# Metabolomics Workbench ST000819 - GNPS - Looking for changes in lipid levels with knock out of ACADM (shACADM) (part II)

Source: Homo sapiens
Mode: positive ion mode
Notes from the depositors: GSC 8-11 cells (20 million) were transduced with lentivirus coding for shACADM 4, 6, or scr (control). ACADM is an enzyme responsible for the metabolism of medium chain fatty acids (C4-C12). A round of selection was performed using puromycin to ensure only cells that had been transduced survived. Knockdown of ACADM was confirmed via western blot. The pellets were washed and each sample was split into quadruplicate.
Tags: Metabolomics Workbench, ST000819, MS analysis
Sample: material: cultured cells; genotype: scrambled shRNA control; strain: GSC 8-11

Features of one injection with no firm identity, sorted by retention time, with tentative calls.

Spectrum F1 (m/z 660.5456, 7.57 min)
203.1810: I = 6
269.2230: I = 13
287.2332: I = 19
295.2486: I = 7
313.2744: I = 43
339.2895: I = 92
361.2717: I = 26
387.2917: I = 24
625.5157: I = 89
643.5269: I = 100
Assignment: Ion formula probably C41H72NO5+. The selected precursor is its M+2 isotope peak.

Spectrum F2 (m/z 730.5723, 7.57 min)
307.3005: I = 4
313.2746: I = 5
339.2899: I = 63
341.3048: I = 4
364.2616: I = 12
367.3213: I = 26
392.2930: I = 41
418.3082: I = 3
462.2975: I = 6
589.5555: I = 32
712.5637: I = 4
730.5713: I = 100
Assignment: A weak lead: PE O-36:2, C41H80NO7P, [M+H]+. Estimated probability 0.53.
Annotated peaks: 307.3005 = C21H39O+ | 313.2746 = C19H37O3+ | 339.2899 = C21H39O3+ | 341.3048 = C21H41O3+ | 367.3213 = C23H43O3+ | 418.3082 = C22H45NO4P+ | 462.2975 = C23H45NO6P+ | 589.5555 = C39H73O3+ (C2H8NO4P lost) | 712.5637 = C41H79NO6P+ (H2O lost) | 730.5713 = precursor

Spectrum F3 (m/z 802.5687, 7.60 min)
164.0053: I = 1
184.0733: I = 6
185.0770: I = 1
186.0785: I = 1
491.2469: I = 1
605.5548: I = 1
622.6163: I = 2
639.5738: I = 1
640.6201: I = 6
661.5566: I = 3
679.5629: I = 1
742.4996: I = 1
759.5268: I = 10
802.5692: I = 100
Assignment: Ion formula probably C45H82NNaO7P+. This ion alone may not settle the call. Estimated probability 0.53.
Annotated peaks: 622.6163 = C40H80NO3+ (C5H2NaO4P lost) | 639.5738 = C43H75O3+ (C2H7NNaO4P lost) | 759.5268 = C43H77NaO7P+ (C2H5N lost) | 802.5692 = precursor

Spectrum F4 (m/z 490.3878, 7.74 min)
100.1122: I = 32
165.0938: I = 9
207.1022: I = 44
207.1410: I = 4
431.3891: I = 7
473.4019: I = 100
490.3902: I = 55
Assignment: Ion formula probably C30H52NO4+.

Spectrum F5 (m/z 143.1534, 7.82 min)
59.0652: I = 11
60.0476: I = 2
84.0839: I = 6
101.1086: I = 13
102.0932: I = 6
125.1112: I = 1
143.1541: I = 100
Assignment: Ion formula probably C8H19N2+. This spectrum alone may not be enough to confirm it.

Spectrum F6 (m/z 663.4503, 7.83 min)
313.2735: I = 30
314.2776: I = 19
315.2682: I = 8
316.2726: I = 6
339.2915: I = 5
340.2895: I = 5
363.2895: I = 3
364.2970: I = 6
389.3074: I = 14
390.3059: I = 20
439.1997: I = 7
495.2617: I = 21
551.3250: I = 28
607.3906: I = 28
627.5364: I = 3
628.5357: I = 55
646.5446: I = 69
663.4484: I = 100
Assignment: Ion C42H64O4P+, likely [M+H]+ of C42H63O4P; structure open.

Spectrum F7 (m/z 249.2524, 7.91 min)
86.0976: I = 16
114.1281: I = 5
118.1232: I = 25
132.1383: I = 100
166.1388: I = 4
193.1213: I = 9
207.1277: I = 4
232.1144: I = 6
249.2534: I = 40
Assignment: Small ions: 132.1383 C7H18NO+, 118.1232 C6H16NO+.

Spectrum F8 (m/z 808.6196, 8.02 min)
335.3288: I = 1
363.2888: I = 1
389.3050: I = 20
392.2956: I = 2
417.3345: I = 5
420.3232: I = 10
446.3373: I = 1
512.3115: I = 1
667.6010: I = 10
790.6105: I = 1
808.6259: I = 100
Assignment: A weak lead: PE O-42:5, C47H86NO7P, [M+H]+. Estimated probability 0.57.
Annotated peaks: 335.3288 = C23H43O+ | 363.2888 = C23H39O3+ | 389.3050 = C25H41O3+ | 392.2956 = C27H38NO+ | 417.3345 = C27H45O3+ | 446.3373 = C24H49NO4P+ | 512.3115 = C27H47NO6P+ | 667.6010 = C45H79O3+ (C2H8NO4P lost) | 790.6105 = C47H85NO6P+ (H2O lost) | 808.6259 = precursor

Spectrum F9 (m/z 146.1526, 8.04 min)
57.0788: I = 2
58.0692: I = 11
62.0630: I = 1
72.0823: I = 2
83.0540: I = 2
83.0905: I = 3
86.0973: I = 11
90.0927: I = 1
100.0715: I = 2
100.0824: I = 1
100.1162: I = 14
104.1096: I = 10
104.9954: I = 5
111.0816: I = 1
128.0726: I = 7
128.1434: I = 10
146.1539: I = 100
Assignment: Ion formula probably C8H20NO+. This spectrum alone may not be enough to confirm it.

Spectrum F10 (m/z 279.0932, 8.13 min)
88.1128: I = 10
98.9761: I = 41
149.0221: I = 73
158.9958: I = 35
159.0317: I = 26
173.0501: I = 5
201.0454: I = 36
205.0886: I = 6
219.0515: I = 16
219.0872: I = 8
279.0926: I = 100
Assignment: Composition C18H16OP+; not identified further. Much of the strong signal is not assigned to this ion.

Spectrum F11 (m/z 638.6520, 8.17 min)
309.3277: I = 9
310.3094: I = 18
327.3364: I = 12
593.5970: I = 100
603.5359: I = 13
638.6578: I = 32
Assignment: Precursor loses C2H7N to 593.5970. Tentative formulas, best first: C40H84N3O2+ (68% of fragment height).

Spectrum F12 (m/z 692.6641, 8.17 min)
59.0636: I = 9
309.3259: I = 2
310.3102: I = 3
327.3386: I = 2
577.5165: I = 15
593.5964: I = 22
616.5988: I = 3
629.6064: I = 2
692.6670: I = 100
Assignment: Reads as inorganic or metal-containing ion. Estimated probability 0.80.

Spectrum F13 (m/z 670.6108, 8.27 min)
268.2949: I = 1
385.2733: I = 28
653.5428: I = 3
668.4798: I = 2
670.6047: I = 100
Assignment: Composition C42H81NNaO3+; not identified further. This ion alone may not settle the call.

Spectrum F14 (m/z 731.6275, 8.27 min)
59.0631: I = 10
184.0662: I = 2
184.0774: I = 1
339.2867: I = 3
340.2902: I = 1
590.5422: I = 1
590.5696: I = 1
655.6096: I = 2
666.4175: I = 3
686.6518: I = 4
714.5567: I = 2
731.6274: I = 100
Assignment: Ion formula probably C45H83N2O5+. This ion alone may not settle the call.

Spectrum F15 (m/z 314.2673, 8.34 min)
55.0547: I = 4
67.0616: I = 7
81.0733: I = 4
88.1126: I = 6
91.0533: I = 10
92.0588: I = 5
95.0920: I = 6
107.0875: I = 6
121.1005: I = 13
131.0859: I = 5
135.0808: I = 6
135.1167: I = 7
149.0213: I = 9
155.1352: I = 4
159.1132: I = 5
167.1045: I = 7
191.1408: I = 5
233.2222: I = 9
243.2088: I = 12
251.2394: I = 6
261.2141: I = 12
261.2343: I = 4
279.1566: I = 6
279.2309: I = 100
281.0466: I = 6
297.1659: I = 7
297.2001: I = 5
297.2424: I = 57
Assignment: Precursor loses NH3 to 297.2424, H2O + NH3 to 279.2309. Tentative formulas, best first: C18H36NO3+ (52% of fragment height). Assuming C18H36NO3+: fragments: 297.2424 C18H33O3+, 279.2309 C18H31O2+, 243.2088 C18H27+, 135.1167 C10H15+, 135.0808 C9H11O+, 131.0859 C10H11+, 121.1005 C9H13+, 91.0533 C7H7+, 88.1126 C5H14N+, 55.0547 C4H7+.

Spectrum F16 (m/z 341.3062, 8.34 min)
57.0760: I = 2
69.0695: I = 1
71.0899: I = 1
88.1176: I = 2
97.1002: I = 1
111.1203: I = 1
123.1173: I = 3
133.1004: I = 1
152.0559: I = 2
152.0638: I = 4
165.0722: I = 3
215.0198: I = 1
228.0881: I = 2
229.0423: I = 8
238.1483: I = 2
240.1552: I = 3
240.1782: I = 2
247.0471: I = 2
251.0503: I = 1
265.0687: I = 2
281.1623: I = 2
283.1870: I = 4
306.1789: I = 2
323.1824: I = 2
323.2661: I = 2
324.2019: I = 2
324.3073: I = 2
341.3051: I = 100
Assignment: Ion formula probably C21H41O3+. May be an in-source fragment.

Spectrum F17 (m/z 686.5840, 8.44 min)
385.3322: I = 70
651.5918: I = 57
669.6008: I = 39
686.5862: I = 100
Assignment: Composition C42H81KNO3+; not identified further. This ion alone may not settle the call.

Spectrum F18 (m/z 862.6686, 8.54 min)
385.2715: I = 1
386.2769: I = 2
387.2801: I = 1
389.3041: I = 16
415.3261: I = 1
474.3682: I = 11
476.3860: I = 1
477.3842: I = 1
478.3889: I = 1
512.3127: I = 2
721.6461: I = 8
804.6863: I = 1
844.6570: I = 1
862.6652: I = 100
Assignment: A weak lead: PE O-46:6, C51H92NO7P, [M+H]+. Estimated probability 0.52.
Annotated peaks: 389.3041 = C25H41O3+ | 474.3682 = C26H53NO4P+ | 476.3860 = C26H55NO4P+ | 478.3889 = C29H52NO4+ | 512.3127 = C27H47NO6P+ | 844.6570 = C51H91NO6P+ (H2O lost) | 862.6652 = precursor

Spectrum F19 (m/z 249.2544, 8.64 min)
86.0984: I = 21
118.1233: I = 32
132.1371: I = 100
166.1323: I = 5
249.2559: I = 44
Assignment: Small ions: 132.1371 C7H18NO+, 118.1233 C6H16NO+.
